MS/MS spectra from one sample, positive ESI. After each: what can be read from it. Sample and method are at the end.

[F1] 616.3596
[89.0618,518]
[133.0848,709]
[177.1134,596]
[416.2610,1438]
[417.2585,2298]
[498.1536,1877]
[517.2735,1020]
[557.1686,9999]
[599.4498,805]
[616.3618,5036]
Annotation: Ion formula probably C29H56NNaO9P+. This ion alone may not settle the call. RT = 119 s

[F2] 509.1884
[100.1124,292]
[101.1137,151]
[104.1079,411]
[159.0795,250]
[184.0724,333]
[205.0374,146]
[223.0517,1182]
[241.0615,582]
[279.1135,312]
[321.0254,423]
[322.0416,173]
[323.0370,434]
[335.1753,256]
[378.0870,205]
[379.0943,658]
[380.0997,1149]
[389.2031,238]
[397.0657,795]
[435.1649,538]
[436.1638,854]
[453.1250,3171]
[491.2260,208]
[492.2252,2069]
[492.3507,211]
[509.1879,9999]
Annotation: Losses from the precursor: C4H8 to 453.1250. Small ions: 104.1079 C5H14NO+, 100.1124 C6H14N+. RT = 121 s

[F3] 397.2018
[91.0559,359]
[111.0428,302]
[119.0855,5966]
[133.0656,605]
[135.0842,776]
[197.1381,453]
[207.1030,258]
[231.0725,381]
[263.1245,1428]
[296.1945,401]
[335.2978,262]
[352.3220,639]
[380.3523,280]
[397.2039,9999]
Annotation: Ion formula C24H29O5+; adduct and structure open. This scan alone may not settle the call. RT = 123 s.
Candidates for C24H30O6 [M+H-H2O]+, with the chance of each: Dimethyldibenzylidene sorbitol, Cc1ccc(C2OC3COC(c4ccc(C)c(C)c4)OC3C(C(O)CO)O2)cc1C, p=17% | Cc1ccc(C)c(C2OC3COC(c4cc(C)ccc4C)OC3C(C(O)CO)O2)c1, p=6% | other, p=77%

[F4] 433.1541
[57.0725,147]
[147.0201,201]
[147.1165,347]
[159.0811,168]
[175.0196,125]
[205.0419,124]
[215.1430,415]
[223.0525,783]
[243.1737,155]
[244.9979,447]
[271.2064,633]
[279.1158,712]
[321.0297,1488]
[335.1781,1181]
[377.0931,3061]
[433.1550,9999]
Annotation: Candidate ion formulas, none certain: C24H27NaO4P+ 0.12. Losses from the precursor: C4H8 to 377.0931, H3PO4 to 335.1781. Small ions: 147.1165 C11H15+. RT = 123 s

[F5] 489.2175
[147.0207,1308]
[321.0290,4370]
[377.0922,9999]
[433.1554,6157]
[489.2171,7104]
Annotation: Ion formula probably C23H39O7P2+. This ion alone may not settle the call. RT = 123 s

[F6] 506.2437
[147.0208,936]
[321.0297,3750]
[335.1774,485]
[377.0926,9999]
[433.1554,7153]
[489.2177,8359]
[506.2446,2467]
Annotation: Likely formula C23H38O7P2 ([M+NH4]+, ion C23H42NO7P2+). RT = 123 s.
Candidates for C23H38O7P2 [M+NH4]+, with the chance of each: CC(C)(C)c1cc(C(C)(C)C)c(OP2OCC3(CO2)COP(=O)(O)OC3)c(C(C)(C)C)c1 (in silico), p=18% | other, p=82%

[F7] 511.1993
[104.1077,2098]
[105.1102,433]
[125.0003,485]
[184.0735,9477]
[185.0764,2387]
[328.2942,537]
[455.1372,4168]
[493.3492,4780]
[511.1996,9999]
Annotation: Losses from the precursor: C4H8 to 455.1372. Small ions: 104.1077 C5H14NO+. Commonly read as 104.1077 (choline), though other structures fit. RT = 124 s

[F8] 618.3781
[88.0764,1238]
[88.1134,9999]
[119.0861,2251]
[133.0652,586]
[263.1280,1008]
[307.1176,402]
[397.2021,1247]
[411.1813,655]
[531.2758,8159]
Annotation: Small ions: 119.0861 C9H11+, 88.0764 C4H10NO+. RT = 125 s

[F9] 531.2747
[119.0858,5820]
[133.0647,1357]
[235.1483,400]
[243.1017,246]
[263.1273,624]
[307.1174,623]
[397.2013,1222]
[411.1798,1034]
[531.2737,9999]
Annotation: Ion formula probably C33H39O6+. This ion alone may not settle the call. RT = 126 s

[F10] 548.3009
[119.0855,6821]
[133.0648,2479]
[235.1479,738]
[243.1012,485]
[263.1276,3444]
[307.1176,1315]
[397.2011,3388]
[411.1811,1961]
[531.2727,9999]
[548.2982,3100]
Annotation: Likely formula C33H38O6 ([M+NH4]+, ion C33H42NO6+). RT = 126 s

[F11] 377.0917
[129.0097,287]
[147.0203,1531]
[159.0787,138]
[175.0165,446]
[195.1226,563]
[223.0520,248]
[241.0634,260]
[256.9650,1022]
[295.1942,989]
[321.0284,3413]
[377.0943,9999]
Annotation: Likely iron adduct ion: FeC17H23NO5+. RT = 128 s

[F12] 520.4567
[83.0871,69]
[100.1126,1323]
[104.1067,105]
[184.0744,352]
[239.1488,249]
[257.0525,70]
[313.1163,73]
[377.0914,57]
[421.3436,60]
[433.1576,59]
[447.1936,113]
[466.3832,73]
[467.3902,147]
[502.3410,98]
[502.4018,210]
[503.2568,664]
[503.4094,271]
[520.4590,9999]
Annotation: Small ions: 104.1067 C5H14NO+, 100.1126 C6H14N+. RT = 128 s

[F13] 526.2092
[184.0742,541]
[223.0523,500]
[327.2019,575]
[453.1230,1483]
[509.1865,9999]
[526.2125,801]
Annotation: Unknown. RT = 128 s

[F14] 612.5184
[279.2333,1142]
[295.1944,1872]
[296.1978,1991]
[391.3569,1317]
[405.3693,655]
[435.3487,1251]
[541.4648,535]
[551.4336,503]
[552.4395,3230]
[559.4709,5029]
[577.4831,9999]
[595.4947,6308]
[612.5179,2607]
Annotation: Likely formula C36H66O6 ([M+NH4]+, ion C36H70NO6+). RT = 129 s

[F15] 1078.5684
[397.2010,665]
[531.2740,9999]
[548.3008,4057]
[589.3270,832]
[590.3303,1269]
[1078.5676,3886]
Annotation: Ion formula probably C66H80NO12+. This ion alone may not settle the call. Much of the strong signal is not assigned to this ion. RT = 130 s

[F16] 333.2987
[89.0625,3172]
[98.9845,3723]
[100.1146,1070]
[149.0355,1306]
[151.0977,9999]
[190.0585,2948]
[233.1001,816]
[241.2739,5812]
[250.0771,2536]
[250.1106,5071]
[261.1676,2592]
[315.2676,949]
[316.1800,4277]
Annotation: Ion formula C19H41O4+; adduct and structure open. This scan alone may not settle the call. RT = 131 s

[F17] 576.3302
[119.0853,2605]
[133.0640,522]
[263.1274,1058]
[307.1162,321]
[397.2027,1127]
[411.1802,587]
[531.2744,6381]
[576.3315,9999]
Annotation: Losses from the precursor: C2H7N to 531.2744. Small ions: 119.0853 C9H11+. RT = 132 s

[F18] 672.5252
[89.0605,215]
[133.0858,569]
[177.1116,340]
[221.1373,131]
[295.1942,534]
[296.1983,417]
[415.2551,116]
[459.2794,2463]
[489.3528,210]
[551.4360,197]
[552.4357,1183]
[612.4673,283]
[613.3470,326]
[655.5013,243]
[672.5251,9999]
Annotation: Ion formula probably C34H74NO11+. Class: Organooxygen compounds. RT = 132 s

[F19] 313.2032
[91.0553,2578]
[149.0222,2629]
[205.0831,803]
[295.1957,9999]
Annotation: Candidate ion formulas, none certain: C16H30N2O2P+ 0.44. Small ions: 91.0553 C7H7+. Commonly read as 91.0553 (benzyl or tropylium), though other structures fit. RT = 133 s

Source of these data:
Organism: Homo sapiens
Study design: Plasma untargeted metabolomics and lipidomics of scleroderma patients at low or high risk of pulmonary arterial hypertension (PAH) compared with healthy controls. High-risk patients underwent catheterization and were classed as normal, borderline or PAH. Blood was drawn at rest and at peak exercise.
Treatment: peak exercise
Material: plasma
Clinical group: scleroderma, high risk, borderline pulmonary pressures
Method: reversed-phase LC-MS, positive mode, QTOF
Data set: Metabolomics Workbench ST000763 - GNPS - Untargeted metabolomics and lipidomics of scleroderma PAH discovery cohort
